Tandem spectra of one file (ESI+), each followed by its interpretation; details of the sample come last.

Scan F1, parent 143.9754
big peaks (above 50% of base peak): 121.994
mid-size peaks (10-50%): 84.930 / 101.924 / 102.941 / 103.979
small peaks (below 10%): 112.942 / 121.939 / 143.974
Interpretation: Likely inorganic or metal-containing ion. Estimated probability 0.80. Elutes at 4.0 min.

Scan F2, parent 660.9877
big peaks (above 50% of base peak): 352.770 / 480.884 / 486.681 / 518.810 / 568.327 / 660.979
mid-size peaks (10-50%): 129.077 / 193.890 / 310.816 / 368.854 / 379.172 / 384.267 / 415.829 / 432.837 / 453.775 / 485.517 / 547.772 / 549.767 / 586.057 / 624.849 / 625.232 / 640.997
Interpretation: Likely inorganic or metal-containing ion. Estimated probability 0.65. Elutes at 2.3 min.

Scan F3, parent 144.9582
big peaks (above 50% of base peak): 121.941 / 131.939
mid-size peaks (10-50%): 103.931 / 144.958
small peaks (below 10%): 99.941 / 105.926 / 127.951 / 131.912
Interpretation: Likely inorganic or metal-containing ion. Estimated probability 0.80. Elutes at 7.9 min.

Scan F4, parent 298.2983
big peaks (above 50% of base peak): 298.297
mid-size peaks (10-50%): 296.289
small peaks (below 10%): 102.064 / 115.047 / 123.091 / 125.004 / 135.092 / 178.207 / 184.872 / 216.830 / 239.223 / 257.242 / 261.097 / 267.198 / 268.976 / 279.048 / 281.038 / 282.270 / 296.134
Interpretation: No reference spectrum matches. No formula scored well. Mass differences fit C3H9N to 239.223. Elutes at 7.8 min.

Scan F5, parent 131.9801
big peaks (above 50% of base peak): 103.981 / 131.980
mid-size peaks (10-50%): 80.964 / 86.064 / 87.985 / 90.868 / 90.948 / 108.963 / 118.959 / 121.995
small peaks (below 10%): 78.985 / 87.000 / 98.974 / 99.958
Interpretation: Likely inorganic or metal-containing ion. A better scan would help confirm this. Estimated probability 0.54. Elutes at 3.2 min.

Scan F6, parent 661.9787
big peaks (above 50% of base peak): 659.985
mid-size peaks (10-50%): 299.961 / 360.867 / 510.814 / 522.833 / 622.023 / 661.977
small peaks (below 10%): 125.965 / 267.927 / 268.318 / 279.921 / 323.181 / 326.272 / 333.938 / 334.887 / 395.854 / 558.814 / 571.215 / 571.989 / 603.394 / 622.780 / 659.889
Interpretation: Likely inorganic or metal-containing ion. Estimated probability 0.65. Elutes at 1.5 min.

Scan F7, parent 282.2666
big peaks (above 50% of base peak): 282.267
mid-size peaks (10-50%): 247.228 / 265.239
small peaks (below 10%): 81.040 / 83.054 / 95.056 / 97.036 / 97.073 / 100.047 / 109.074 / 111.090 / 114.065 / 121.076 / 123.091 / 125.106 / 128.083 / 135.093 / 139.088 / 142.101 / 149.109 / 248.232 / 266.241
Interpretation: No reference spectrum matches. No formula scored well. Mass differences fit NH3 to 265.239, H2O + NH3 to 247.228. Small ions: 123.091 C7H11N2+. Elutes at 7.0 min.

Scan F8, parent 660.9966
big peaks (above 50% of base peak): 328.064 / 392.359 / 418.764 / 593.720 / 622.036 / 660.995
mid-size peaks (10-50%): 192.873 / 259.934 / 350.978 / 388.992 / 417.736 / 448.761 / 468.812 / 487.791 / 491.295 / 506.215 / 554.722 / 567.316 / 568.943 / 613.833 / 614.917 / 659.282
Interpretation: Likely inorganic or metal-containing ion. Estimated probability 0.65. Elutes at 2.0 min.

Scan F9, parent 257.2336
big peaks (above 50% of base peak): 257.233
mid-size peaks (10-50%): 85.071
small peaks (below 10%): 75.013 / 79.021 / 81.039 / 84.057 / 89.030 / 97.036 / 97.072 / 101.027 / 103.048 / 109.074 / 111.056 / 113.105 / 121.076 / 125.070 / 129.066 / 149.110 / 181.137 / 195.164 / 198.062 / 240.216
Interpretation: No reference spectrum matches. No formula scored well. Elutes at 7.4 min.

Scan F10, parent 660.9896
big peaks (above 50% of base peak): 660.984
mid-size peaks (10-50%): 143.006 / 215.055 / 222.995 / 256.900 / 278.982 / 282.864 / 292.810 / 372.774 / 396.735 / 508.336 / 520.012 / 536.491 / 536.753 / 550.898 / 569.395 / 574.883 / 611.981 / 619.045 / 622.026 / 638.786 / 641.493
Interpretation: Likely inorganic or metal-containing ion. Estimated probability 0.65. Elutes at 1.7 min.

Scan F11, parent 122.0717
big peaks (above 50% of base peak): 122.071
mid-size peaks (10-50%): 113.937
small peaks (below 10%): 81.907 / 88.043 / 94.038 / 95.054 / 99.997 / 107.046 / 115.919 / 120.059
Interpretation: Likely inorganic or metal-containing ion. A better scan would help confirm this. Estimated probability 0.78. Elutes at 5.7 min.

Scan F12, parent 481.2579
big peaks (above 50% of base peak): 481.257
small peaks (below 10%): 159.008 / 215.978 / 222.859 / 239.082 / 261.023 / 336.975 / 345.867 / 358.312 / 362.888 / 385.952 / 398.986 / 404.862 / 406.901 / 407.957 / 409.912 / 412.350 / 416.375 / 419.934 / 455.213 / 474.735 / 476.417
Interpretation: Best ion formula, uncertain: C27H38NaO6+. This ion alone may not settle the call. Elutes at 2.5 min.

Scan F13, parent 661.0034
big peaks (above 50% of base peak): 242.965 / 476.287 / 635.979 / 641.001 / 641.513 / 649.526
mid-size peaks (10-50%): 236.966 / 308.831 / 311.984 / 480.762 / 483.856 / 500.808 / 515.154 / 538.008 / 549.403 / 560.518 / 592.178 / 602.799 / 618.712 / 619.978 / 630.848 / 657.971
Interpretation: Likely inorganic or metal-containing ion. Estimated probability 0.65. Elutes at 2.1 min.

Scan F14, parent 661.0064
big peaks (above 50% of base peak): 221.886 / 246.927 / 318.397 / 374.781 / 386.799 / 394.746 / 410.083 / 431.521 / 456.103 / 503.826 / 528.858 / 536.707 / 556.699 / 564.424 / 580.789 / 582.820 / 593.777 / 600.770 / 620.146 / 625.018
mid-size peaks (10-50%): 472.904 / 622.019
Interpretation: Likely inorganic or metal-containing ion. Estimated probability 0.65. Elutes at 1.5 min.

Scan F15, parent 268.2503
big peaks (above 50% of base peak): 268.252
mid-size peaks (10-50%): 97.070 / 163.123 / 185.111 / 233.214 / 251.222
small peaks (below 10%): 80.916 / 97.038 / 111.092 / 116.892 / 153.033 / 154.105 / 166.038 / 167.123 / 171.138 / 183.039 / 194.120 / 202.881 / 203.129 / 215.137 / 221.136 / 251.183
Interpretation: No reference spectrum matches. No formula scored well. Mass differences fit NH3 to 251.222. Small ions: 111.092 C6H11N2+. Elutes at 6.7 min.

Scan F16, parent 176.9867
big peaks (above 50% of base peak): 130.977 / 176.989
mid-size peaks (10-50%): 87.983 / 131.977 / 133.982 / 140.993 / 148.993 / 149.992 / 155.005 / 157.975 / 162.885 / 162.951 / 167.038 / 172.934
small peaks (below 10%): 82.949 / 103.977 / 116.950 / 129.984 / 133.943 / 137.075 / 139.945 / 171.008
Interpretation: Likely inorganic or metal-containing ion. Estimated probability 0.65. Elutes at 2.6 min.

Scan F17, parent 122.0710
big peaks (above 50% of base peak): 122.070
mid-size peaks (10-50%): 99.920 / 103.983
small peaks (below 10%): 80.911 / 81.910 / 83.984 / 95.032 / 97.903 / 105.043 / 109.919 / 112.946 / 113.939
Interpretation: Likely inorganic or metal-containing ion. A better scan would help confirm this. Estimated probability 0.74. Elutes at 3.5 min.

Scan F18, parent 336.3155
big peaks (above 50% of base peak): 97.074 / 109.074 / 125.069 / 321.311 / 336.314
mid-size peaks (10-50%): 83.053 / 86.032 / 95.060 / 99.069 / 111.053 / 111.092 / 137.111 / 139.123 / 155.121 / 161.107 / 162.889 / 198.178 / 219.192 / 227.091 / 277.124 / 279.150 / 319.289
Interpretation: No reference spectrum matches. No formula scored well. Small ions: 111.092 C6H11N2+, 95.060 C5H7N2+. Elutes at 7.8 min.

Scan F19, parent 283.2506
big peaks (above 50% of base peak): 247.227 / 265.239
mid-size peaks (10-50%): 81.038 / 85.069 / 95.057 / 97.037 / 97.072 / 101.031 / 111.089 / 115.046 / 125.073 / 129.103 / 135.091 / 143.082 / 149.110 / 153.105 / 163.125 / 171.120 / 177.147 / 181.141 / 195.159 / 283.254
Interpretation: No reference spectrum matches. No formula scored well. Mass differences fit H2O to 265.239. Elutes at 7.5 min.

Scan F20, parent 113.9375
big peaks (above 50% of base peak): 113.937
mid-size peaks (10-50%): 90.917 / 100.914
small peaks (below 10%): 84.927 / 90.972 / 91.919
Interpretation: Likely inorganic or metal-containing ion. Estimated probability 0.65. Elutes at 2.6 min.

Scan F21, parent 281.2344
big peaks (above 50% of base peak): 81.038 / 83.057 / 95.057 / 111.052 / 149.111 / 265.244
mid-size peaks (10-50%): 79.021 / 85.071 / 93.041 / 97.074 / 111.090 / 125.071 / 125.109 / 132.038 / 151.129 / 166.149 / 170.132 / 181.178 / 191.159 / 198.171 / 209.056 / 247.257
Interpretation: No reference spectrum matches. No formula scored well. Small ions: 125.071 C6H9N2O+. Elutes at 7.1 min.

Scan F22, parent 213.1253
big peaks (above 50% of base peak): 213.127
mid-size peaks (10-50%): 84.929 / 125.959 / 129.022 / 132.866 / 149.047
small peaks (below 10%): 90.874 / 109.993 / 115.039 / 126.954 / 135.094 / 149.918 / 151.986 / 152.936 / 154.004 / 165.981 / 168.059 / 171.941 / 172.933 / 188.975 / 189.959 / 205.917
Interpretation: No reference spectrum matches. No formula scored well. Small ions: 115.039 C5H7O3+. Elutes at 3.3 min.

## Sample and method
Instrument: maXis
Sample metadata: run type: blank
Dataset: 20200205 FecalKit LCMS Evaluation
